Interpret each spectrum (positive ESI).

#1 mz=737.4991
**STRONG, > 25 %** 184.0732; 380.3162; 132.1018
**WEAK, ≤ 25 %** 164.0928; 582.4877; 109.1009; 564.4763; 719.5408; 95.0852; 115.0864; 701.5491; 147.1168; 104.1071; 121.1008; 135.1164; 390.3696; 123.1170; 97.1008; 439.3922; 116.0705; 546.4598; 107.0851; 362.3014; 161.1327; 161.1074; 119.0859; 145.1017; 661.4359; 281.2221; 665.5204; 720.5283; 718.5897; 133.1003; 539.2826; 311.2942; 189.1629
Fragments with one fitting formula: 147.1168 C11H15+, 135.1164 C10H15+, 132.1018 C6H14NO2+, 123.1170 C9H15+, 121.1008 C9H13+, 116.0705 C5H10NO2+, 115.0864 C5H11N2O+, 109.1009 C8H13+, 107.0851 C8H11+, 104.1071 C5H14NO+, 97.1008 C7H13+, 95.0852 C7H11+. No confident formula. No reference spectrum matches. Eluted at 997 s.

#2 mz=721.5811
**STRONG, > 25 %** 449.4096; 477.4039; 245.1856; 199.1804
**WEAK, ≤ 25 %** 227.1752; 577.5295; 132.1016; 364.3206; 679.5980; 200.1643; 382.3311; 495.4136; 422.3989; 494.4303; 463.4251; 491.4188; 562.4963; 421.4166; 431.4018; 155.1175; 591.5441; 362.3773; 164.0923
Fragments with one fitting formula: 132.1016 C6H14NO2+. Candidate ion formulas, none certain: C41H77N4O6+ 0.13. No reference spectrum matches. Eluted at 997 s.

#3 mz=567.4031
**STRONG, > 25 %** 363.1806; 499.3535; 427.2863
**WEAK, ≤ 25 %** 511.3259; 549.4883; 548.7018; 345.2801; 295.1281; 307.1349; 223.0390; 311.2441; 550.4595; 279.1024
Composition C36H55O5+; not identified further. This scan alone may not settle the call. Eluted at 988 s.

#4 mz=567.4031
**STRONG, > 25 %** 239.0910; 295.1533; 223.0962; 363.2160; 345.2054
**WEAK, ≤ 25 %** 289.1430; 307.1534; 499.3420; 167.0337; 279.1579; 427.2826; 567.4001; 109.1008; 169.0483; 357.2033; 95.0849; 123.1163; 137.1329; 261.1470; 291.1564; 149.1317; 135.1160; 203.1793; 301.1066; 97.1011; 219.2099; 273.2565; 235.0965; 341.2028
[M+H]+ of C36H54O5; a weak lead is Furoadhyperforin B, CCC(C)C(=O)C12C(=O)C3=C(OC(C(C)(C)O)C3)C(CC=C(C)C)(CC(CC=C(C)C)C1(C)CCC=C(C)C)C2=O or something close to it. Class: Prenol lipids. (p = 0.52). Eluted at 988 s.
Peaks:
m/z 567.4001 C36H55O5+ (precursor)
m/z 499.3420 C31H47O5+
m/z 427.2826 C27H39O4+
m/z 363.2160 C21H31O5+
m/z 345.2054 C21H29O4+
m/z 307.1534 C17H23O5+
m/z 295.1533 C16H23O5+
m/z 289.1430 C17H21O4+
m/z 279.1579 C16H23O4+
m/z 239.0910 C12H15O5+
m/z 223.0962 C12H15O4+
m/z 169.0483 C8H9O4+
m/z 167.0337 C8H7O4+
m/z 109.1008 C8H13+
m/z 95.0849 C7H11+

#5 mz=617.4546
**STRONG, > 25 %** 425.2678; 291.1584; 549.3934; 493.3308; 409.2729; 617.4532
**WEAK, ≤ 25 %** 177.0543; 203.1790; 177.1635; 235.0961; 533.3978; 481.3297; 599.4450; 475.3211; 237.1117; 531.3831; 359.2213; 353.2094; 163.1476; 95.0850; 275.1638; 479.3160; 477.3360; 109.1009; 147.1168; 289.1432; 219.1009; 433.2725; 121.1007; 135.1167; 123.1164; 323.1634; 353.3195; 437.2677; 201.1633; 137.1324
Mass differences fit H2O to 599.4450, C5H8 to 549.3934. Candidate ion formulas, none certain: C41H61O4+ 0.87. The first would be C41H60O4 as [M+H]+. If C41H61O4+: fragments: 599.4450 C41H59O3+, 549.3934 C36H53O4+, 533.3978 C36H53O3+, 531.3831 C36H51O3+, 493.3308 C32H45O4+, 481.3297 C31H45O4+, 479.3160 C31H43O4+, 477.3360 C32H45O3+, 475.3211 C32H43O3+, 437.2677 C28H37O4+, 433.2725 C29H37O3+, 425.2678 C27H37O4+, 409.2729 C27H37O3+, 359.2213 C22H31O4+, 353.3195 C26H41+, 353.2094 C23H29O3+, 323.1634 C21H23O3+, 291.1584 C17H23O4+, 289.1432 C17H21O4+, 275.1638 C17H23O3+, 237.1117 C13H17O4+, 235.0961 C13H15O4+, 219.1009 C13H15O3+, 203.1790 C15H23+, 177.1635 C13H21+, 177.0543 C10H9O3+, 163.1476 C12H19+, 147.1168 C11H15+, 135.1167 C10H15+, 123.1164 C9H15+, 121.1007 C9H13+, 109.1009 C8H13+, 95.0850 C7H11+. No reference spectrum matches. Eluted at 988 s.

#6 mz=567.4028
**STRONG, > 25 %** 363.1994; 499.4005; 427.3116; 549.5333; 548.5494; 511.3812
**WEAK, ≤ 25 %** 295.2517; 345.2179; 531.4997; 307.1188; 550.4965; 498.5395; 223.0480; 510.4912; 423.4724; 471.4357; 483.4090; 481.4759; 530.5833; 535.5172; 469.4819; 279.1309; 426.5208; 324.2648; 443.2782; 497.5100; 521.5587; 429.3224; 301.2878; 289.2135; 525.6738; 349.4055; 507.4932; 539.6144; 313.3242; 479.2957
Composition C36H55O5+; not identified further. This scan alone may not settle the call. Some main peaks are unassigned, so the spectrum may be mixed. Eluted at 999 s.

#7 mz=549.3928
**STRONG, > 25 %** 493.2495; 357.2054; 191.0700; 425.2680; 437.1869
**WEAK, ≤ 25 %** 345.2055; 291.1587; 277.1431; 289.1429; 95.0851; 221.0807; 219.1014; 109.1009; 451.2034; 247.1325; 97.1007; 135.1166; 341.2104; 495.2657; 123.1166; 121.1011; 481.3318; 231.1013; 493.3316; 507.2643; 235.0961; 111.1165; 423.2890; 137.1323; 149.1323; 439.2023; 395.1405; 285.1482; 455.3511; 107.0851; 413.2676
Best ion formula, uncertain: C36H53O4+. (p = 0.56). Eluted at 987 s.
Peaks:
m/z 493.3316 C32H45O4+
m/z 481.3318 C31H45O4+
m/z 425.2680 C27H37O4+
m/z 423.2890 C28H39O3+
m/z 357.2054 C22H29O4+
m/z 345.2055 C21H29O4+
m/z 341.2104 C22H29O3+
m/z 291.1587 C17H23O4+
m/z 289.1429 C17H21O4+
m/z 277.1431 C16H21O4+
m/z 247.1325 C15H19O3+
m/z 235.0961 C13H15O4+
m/z 231.1013 C14H15O3+
m/z 221.0807 C12H13O4+
m/z 219.1014 C13H15O3+
m/z 191.0700 C11H11O3+
m/z 137.1323 C10H17+
m/z 135.1166 C10H15+
m/z 123.1166 C9H15+
m/z 121.1011 C9H13+
m/z 111.1165 C8H15+
m/z 109.1009 C8H13+
m/z 97.1007 C7H13+
m/z 95.0851 C7H11+

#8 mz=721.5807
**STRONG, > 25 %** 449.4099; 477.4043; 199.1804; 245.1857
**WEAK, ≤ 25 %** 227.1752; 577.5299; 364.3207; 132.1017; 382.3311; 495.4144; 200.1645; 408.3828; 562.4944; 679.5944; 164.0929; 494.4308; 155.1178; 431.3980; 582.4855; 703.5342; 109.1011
Fragments with one fitting formula: 132.1017 C6H14NO2+. Candidate ion formulas, none certain: C41H77N4O6+ 0.09. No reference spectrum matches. Eluted at 989 s.

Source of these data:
Source given for the study: soil microbial community
Acquired on: LTQ Orbitrap Velos Pro
Preparation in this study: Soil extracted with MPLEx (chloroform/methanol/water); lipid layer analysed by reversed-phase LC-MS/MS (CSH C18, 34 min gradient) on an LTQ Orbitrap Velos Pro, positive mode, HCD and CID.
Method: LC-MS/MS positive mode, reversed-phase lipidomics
Material: arid grassland soil
Time: 20 min after wet-up
Treatment: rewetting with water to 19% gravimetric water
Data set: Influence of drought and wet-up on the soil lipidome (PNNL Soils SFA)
